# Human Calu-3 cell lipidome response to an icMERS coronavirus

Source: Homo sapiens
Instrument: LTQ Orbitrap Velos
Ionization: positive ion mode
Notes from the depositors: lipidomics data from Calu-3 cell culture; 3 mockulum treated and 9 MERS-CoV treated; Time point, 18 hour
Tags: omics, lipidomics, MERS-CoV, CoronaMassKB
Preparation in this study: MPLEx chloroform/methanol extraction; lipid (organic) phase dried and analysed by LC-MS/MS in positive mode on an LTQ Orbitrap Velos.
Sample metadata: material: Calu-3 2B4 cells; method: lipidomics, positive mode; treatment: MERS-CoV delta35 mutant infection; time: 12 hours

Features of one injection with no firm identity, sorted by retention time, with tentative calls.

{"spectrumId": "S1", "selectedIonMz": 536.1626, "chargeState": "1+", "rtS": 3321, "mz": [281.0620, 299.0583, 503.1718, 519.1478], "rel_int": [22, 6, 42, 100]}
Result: Likely siloxane background ion. This scan alone may not settle the call. Estimated probability 0.93.

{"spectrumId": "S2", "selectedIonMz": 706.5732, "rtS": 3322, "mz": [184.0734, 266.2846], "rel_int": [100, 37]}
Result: Likely the lipid PC O-31:0 (C39H80NO7P, [M+H]+). Estimated probability 0.72.
Annotated peaks: 266.2846 C18H36N+; 184.0734 C5H15NO4P+

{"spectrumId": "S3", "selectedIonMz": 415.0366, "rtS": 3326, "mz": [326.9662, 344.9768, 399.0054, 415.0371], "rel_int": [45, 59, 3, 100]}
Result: Likely inorganic or metal-containing ion. Estimated probability 0.80.

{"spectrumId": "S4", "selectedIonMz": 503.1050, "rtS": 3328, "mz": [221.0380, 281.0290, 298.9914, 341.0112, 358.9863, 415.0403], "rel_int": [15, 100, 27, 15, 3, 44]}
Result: Likely siloxane background ion. This scan alone may not settle the call. Estimated probability 0.86.

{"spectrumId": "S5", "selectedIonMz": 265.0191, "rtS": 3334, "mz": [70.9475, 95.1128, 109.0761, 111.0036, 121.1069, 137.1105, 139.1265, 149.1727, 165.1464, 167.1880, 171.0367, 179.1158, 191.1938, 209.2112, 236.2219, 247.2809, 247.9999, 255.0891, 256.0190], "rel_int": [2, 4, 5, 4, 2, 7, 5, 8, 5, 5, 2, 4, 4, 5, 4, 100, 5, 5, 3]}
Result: Likely inorganic or metal-containing ion. This scan alone may not settle the call. Estimated probability 0.78.

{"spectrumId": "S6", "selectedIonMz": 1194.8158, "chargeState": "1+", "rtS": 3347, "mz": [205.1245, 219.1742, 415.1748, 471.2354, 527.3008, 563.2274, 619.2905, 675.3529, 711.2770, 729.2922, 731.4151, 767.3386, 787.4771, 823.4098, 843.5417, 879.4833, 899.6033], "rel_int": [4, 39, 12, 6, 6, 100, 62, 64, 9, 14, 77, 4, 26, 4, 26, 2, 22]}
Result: Ion formula probably C73H112NO12+. Estimated probability 0.35.
Annotated peaks: 899.6033 C56H83O9+; 843.5417 C52H75O9+; 787.4771 C48H67O9+; 731.4151 C44H59O9+; 729.2922 C41H45O12+; 675.3529 C40H51O9+; 415.1748 C23H27O7+; 219.1742 C15H23O+

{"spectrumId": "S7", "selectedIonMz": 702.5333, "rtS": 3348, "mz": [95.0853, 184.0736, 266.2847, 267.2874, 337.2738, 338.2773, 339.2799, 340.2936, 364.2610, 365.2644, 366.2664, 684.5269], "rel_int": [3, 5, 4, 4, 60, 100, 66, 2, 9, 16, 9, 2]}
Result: Ion formula probably C39H75NO7P+. Class: Glycerophospholipids. The selected precursor is its M+2 isotope peak. Estimated probability 0.86.

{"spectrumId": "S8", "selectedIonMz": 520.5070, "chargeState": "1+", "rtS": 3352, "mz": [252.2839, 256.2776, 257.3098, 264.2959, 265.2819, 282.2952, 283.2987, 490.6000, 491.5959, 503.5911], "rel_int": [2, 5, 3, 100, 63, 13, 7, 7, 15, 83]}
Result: Ion formula C34H66NO2+; adduct and structure open. This scan alone may not settle the call. Much of the strong signal is not assigned to this ion.

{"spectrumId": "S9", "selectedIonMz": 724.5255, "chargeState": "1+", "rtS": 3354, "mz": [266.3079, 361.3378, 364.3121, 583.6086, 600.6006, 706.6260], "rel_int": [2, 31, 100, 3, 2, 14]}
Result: Likely the lipid PE 36:3 (C41H76NO8P, [M+H-H2O]+). This scan alone may not settle the call. Estimated probability 0.75.

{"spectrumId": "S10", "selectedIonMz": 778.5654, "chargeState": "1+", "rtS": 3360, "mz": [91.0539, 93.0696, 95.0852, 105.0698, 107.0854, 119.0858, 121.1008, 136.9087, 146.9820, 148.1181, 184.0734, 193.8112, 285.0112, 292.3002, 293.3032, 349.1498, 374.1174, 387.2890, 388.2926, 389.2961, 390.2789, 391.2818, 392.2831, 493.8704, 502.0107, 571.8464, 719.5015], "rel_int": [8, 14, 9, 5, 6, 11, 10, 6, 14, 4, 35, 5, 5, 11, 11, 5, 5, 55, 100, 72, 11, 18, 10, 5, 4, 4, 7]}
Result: Ion formula probably C45H79NO7P+. The selected precursor is its M+2 isotope peak. Estimated probability 0.68.

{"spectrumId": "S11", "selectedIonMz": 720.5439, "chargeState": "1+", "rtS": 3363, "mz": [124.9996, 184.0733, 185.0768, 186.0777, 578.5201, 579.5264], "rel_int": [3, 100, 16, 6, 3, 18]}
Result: Ion formula probably C39H77NO8P+. The selected precursor is its M+2 isotope peak. Estimated probability 0.70.

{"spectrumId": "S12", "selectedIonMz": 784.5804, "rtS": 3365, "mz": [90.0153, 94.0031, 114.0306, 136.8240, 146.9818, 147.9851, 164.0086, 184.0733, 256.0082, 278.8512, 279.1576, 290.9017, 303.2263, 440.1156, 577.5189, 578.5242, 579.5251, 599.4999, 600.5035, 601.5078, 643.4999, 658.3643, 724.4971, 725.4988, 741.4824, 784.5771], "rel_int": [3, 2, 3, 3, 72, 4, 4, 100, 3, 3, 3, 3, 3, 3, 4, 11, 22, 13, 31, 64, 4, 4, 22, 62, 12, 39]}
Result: C44H83NO8P+; most likely C44H82NO8P as [M+H]+. No structure assigned. This scan alone may not settle the call. Estimated probability 0.72.
Annotated peaks: 784.5771 precursor; 601.5078 C38H67NO4+•; 184.0733 C5H15NO4P+

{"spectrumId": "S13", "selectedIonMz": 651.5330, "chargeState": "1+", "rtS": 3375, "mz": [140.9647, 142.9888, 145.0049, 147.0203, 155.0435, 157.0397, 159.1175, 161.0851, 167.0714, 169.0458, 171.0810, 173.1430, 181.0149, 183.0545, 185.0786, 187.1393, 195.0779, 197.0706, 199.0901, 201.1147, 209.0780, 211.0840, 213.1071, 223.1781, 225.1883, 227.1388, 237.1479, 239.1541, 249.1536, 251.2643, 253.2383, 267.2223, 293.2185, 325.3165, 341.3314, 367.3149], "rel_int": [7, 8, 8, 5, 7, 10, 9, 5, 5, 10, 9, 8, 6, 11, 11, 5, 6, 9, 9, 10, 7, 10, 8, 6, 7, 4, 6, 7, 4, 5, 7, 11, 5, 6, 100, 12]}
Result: Ion formula C43H71O4+; adduct and structure open. This scan alone may not settle the call. Much of the strong signal is not assigned to this ion.

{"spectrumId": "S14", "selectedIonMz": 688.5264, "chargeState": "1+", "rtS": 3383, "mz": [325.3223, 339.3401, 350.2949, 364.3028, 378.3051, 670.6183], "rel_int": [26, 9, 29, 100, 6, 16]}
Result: Ion formula C38H75NO7P+; adduct and structure open. This scan alone may not settle the call.

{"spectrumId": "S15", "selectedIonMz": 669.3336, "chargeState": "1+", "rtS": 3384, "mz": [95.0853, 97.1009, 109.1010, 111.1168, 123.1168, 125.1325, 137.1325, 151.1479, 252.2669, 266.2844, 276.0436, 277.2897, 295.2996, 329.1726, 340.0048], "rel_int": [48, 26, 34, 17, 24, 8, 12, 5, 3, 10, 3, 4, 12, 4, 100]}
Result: Small ions: 137.1325 C10H17+, 125.1325 C9H17+, 123.1168 C9H15+, 111.1168 C8H15+, 109.1010 C8H13+, 97.1009 C7H13+, 95.0853 C7H11+.

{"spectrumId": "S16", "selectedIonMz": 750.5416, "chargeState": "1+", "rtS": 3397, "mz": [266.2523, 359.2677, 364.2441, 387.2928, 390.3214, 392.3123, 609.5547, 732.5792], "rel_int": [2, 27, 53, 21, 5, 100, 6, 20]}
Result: Ion formula probably C43H77NO7P+.
